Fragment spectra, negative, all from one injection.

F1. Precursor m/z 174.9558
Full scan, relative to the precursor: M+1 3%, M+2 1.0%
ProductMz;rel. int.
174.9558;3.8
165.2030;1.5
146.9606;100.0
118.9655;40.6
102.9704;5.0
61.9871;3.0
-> Reads as inorganic or metal-containing ion. Eluted at 298 s. Collision energy 30.

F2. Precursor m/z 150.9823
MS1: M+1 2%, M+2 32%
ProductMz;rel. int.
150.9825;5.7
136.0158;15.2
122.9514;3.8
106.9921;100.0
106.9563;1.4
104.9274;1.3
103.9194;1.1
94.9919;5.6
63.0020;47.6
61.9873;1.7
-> Ion formula probably C2H3N2O4S-. Eluted at 298 s. Collision energy 30.

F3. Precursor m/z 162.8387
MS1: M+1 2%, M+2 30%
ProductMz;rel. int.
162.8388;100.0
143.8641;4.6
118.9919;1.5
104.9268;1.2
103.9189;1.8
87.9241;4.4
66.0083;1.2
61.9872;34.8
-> Reads as inorganic or metal-containing ion. Eluted at 298 s. Collision energy 30.

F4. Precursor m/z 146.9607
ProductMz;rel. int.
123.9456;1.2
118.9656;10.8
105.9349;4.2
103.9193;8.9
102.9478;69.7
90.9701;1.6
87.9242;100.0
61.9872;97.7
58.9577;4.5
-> Reads as inorganic or metal-containing ion. The spectrum may be mixed. Eluted at 299 s. Collision energy 30.

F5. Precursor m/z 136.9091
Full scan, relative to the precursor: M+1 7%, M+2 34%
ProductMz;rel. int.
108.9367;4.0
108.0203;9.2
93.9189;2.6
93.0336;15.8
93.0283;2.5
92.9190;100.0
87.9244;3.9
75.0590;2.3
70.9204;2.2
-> Mass differences fit CO2 to 92.9190. No confident formula. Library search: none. Eluted at 299 s. Collision energy 30.

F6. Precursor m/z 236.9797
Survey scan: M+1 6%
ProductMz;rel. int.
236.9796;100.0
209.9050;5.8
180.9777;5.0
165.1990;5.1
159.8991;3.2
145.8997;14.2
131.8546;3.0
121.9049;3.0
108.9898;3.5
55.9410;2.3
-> Reads as inorganic or metal-containing ion. Eluted at 299 s. Collision energy 30.

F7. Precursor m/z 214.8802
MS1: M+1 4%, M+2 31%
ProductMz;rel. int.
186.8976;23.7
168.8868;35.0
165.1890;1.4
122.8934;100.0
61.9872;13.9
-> Reads as inorganic or metal-containing ion. Eluted at 299 s. Collision energy 30.

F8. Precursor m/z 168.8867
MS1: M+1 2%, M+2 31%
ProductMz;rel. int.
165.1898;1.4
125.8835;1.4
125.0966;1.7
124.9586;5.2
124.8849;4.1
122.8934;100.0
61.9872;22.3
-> Reads as inorganic or metal-containing ion. Eluted at 300 s. Collision energy 30.

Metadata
Species: Homo sapiens
Mass spectrometer: Thermo Q Exactive Orbitrap
Run details: treatment: normoxia (control); time: 24 h; material: cultured cells; method: negative mode, reversed phase; strain: 5637 bladder cancer cell line; chromatography: Reversed phase; Acquity UPLC HSS T3 (150 x 2.1mm,1.8um)
Project: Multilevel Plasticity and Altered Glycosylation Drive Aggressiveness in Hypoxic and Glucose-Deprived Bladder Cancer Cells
